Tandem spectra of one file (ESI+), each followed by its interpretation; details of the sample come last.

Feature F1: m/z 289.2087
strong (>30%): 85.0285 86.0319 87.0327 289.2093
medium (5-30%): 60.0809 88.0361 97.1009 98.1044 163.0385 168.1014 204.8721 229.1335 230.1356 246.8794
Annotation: Losses from the precursor: C3H9N to 230.1356. Low-mass fragments fit 85.0285 C4H5O2+, 60.0809 C3H10N+. Often a marker: 85.0285 (the acylcarnitine marker); isomers are possible. Formula: undetermined. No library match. Collision energy 25.

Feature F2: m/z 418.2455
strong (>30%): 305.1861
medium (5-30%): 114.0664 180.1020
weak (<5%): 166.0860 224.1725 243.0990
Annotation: Best ion formula, uncertain: C21H32N5O4+. Estimated probability 0.74. Collision energy 20.
Peak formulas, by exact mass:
  m/z 305.1861 C17H25N2O3+
  m/z 180.1020 C10H14NO2+
  m/z 166.0860 C9H12NO2+
  m/z 114.0664 C4H8N3O+

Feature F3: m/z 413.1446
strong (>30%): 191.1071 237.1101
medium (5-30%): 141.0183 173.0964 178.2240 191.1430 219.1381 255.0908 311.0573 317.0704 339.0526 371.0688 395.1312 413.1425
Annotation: Best ion formula, uncertain: C19H25O10+. Estimated probability 0.63. Collision energy 25.
Peak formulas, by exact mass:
  m/z 413.1425 C19H25O10+ precursor
  m/z 219.1381 C14H19O2+
  m/z 191.1430 C13H19O+
  m/z 191.1071 C12H15O2+
  m/z 173.0964 C12H13O+
  m/z 141.0183 C6H5O4+
Candidates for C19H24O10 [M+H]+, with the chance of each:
  0.10 CC(Cc1ccc(C(C)C(=O)OC2OC(C(=O)O)C(O)C(O)C2O)cc1)C(=O)O
  0.90 not listed

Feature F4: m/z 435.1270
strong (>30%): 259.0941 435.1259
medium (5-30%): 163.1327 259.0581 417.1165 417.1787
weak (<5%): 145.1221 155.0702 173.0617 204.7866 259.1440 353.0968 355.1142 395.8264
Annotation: Best ion formula, uncertain: C19H24NaO10+. Estimated probability 0.77. Collision energy 20.
Peak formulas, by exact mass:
  m/z 435.1259 C19H24NaO10+ precursor
  m/z 417.1165 C19H22NaO9+ (H2O lost)
  m/z 259.0941 C13H16NaO4+
  m/z 259.0581 C12H12NaO5+
  m/z 163.1327 C8H19O3+
  m/z 155.0702 C8H11O3+
  m/z 145.1221 C8H17O2+

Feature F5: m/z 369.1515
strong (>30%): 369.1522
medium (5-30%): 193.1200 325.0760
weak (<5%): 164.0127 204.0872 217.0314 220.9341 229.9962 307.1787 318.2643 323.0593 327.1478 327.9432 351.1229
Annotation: Best ion formula, uncertain: C16H26NaO8+. A better scan would help confirm this. Estimated probability 0.86. Collision energy 10.
Peak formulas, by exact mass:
  m/z 369.1522 C16H26NaO8+ precursor
  m/z 217.0314 C6H10NaO7+
  m/z 193.1200 C10H18NaO2+

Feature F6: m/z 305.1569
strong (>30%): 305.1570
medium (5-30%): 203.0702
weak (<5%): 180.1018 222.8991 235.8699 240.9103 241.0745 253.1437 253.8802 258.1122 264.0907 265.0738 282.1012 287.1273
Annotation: Ion formula C12H26NaO7+; adduct and structure open. Another ion of the same compound would help confirm this. Collision energy 25.

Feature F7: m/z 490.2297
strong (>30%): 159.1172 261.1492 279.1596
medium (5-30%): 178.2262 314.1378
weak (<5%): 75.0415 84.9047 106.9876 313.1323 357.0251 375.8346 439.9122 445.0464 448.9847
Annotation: Ion C22H36NO11+, likely [M+NH4]+ of C22H32O11; structure open. A better scan would help confirm this. Estimated probability 0.90. Collision energy 25.
Peak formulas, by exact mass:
  m/z 279.1596 C16H23O4+
  m/z 261.1492 C16H21O3+
  m/z 159.1172 C12H15+

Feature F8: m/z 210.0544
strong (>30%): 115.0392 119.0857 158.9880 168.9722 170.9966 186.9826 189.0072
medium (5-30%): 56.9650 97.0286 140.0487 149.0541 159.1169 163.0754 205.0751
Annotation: Low-mass fragments fit 115.0392 C5H7O3+. Formula: undetermined. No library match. Collision energy 20.

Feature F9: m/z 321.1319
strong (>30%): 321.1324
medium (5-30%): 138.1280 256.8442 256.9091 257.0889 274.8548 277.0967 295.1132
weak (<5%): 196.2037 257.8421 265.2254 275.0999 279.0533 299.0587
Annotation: Best ion formula, uncertain: C12H26KO7+. Another ion of the same compound would help confirm this. Collision energy 20.

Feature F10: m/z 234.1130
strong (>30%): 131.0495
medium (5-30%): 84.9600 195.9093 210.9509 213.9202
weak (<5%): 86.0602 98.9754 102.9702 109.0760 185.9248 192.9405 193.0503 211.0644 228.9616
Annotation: Best ion formula, uncertain: C13H16NO3+. Estimated probability 0.87. Collision energy 25.
Peak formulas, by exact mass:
  m/z 131.0495 C9H7O+
  m/z 86.0602 C4H8NO+

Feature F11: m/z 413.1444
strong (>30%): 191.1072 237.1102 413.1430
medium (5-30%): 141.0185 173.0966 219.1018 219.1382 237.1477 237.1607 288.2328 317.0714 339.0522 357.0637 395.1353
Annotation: Best ion formula, uncertain: C19H25O10+. Collision energy 20.

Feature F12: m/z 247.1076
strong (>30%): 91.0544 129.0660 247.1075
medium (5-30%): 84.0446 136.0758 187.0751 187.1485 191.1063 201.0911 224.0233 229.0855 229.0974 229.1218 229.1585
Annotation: Tentatively Antineoplaston A10, O=C1CCC(NC(=O)Cc2ccccc2)C(=O)N1 (C13H14N2O3, [M+H]+). Class: Carboxylic acids and derivatives. Estimated probability 0.56. Collision energy 20.
Peak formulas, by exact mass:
  m/z 247.1075 C13H15N2O3+ precursor
  m/z 229.0974 C13H13N2O2+ (H2O lost)
  m/z 191.1063 C12H15O2+ (CN2O lost)
  m/z 187.0751 C12H11O2+ (CH4N2O lost)
  m/z 136.0758 C8H10NO+
  m/z 129.0660 C5H9N2O2+
  m/z 91.0544 C7H7+
  m/z 84.0446 C4H6NO+
Candidates, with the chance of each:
  0.56 Antineoplaston A10, O=C1CCC(NC(=O)Cc2ccccc2)C(=O)N1 as [M+H]+
  0.07 Phenylacetylglutamine, NC(=O)CCC(NC(=O)Cc1ccccc1)C(=O)O as [M+H-H2O]+
  0.37 not listed

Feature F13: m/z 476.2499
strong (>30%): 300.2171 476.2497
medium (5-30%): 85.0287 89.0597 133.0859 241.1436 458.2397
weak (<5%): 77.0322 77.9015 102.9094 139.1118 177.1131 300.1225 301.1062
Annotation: Best ion formula, uncertain: C22H38NO10+. Estimated probability 0.81. Collision energy 25.
Peak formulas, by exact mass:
  m/z 476.2497 C22H38NO10+ precursor
  m/z 458.2397 C22H36NO9+ (H2O lost)
  m/z 300.2171 C16H30NO4+
  m/z 241.1436 C13H21O4+
  m/z 133.0859 C6H13O3+
  m/z 89.0597 C4H9O2+
  m/z 85.0287 C4H5O2+

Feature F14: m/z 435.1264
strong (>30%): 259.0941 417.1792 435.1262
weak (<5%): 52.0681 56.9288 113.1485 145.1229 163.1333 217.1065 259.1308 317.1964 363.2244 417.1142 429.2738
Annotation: Best ion formula, uncertain: C19H24NaO10+. A better scan would help confirm this. Estimated probability 0.78. Collision energy 15.
Peak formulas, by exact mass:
  m/z 435.1262 C19H24NaO10+ precursor
  m/z 259.0941 C13H16NaO4+

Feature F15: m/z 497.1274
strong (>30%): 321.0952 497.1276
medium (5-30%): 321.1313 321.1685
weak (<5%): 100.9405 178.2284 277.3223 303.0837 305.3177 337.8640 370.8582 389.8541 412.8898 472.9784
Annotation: Best ion formula, uncertain: C20H26NaO13+. A better scan would help confirm this. Estimated probability 0.79. Collision energy 25.
Peak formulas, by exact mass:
  m/z 497.1276 C20H26NaO13+ precursor
  m/z 321.1313 C15H22NaO6+
  m/z 321.0952 C14H18NaO7+

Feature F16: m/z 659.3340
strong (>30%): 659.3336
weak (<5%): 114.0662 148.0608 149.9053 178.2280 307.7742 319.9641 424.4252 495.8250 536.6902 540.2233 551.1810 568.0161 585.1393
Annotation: Ion formula C38H47N2O8+; adduct and structure open. A better scan would help confirm this. Collision energy 10.

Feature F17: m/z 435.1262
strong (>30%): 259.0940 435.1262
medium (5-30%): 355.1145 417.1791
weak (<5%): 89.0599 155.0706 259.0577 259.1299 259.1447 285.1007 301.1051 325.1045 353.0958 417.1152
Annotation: Best ion formula, uncertain: C19H24NaO10+. Estimated probability 0.77. Collision energy 25.
Peak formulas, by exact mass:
  m/z 435.1262 C19H24NaO10+ precursor
  m/z 259.0940 C13H16NaO4+

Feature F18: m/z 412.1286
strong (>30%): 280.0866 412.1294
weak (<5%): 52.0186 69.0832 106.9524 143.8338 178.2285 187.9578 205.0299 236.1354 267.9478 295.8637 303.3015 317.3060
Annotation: Ion C16H22N5O6S+, likely [M+H]+ of C16H21N5O6S; structure open. Class: Purine nucleosides. A better scan would help confirm this. Estimated probability 0.85. Collision energy 20.
Peak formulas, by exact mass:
  m/z 412.1294 C16H22N5O6S+ precursor
  m/z 280.0866 C11H14N5O2S+
  m/z 52.0186 C3H2N+
Candidates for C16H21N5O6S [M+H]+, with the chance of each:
  0.13 CSc1nc(NCC=C(C)C(=O)O)c2ncn(C3OC(CO)C(O)C3O)c2n1 (in silico)
  0.87 not listed

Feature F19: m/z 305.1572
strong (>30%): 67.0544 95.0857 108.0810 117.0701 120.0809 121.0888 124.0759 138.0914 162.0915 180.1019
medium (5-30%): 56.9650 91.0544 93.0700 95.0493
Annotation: Low-mass fragments fit 138.0914 C8H12NO+, 124.0759 C7H10NO+, 120.0809 C8H10N+, 117.0701 C9H9+, 108.0810 C7H10N+, 95.0857 C7H11+, 95.0493 C6H7O+, 93.0700 C7H9+, 91.0544 C7H7+, 67.0544 C5H7+. Often a marker: 120.0809 (phenylalanine immonium), 91.0544 (benzyl or tropylium); isomers are possible. Formula: undetermined. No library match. Collision energy 60.

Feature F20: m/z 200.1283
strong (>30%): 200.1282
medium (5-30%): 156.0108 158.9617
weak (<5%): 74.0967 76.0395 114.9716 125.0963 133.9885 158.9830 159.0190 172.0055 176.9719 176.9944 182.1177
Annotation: Best ion formula, uncertain: C10H18NO3+. Collision energy 10.

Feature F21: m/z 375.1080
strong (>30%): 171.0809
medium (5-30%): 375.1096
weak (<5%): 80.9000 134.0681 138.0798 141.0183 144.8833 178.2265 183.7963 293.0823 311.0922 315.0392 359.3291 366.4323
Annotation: Formula candidates: C19H19O8+ 0.41. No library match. Collision energy 15.

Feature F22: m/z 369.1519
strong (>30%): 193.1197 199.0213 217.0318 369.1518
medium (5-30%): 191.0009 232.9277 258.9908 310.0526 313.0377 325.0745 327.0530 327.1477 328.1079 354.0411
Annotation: Ion C16H26NaO8+, likely [M+Na]+ of C16H26O8; structure open. Collision energy 25.

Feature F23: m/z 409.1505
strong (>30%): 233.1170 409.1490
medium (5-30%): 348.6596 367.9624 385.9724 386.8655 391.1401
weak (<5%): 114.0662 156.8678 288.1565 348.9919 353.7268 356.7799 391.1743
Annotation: Losses from the precursor: H2O to 391.1401. Low-mass fragments fit 114.0662 C4H8N3O+. Formula: undetermined. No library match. Collision energy 10.

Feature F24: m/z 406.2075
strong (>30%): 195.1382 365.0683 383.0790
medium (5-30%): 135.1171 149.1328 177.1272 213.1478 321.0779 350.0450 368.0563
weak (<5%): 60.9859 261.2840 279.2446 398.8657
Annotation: Low-mass fragments fit 149.1328 C11H17+, 135.1171 C10H15+. Formula: undetermined. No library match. Collision energy 20.

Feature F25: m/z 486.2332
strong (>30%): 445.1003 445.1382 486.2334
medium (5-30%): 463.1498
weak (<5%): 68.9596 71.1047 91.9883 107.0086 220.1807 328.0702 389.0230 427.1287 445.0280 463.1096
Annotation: Best ion formula, uncertain: C23H36NO10+. A better scan would help confirm this. Collision energy 10.

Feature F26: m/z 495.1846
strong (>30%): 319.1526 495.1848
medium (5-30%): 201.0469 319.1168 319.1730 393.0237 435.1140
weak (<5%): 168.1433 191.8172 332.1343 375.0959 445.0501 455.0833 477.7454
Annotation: Best ion formula, uncertain: C22H32NaO11+. A better scan would help confirm this. Estimated probability 0.84. Collision energy 15.
Peak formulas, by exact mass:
  m/z 495.1848 C22H32NaO11+ precursor
  m/z 319.1526 C16H24NaO5+

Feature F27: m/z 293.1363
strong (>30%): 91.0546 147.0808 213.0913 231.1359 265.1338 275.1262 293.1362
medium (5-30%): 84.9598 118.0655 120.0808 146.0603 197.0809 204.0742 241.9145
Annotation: Losses from the precursor: H2O to 275.1262. Low-mass fragments fit 120.0808 C8H10N+, 118.0655 C8H8N+, 91.0546 C7H7+. Often a marker: 120.0808 (phenylalanine immonium), 91.0546 (benzyl or tropylium); isomers are possible. Formula candidates: C14H22NaO5+ 0.08. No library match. Collision energy 30.

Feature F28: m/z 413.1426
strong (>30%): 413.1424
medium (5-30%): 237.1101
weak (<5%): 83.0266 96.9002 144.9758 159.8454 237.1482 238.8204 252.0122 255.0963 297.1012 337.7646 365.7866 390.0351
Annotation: Best ion formula, uncertain: C17H26NaO10+. Collision energy 10.

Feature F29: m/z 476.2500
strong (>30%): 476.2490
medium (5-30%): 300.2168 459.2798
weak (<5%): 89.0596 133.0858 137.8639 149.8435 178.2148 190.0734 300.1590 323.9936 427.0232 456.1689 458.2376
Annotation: Ion formula C22H38NO10+; adduct and structure open. A better scan would help confirm this. Estimated probability 0.93. Collision energy 15.
Peak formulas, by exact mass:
  m/z 476.2490 C22H38NO10+ precursor
  m/z 300.2168 C16H30NO4+
  m/z 133.0858 C6H13O3+
  m/z 89.0596 C4H9O2+

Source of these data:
Study organism: Homo sapiens
Dataset: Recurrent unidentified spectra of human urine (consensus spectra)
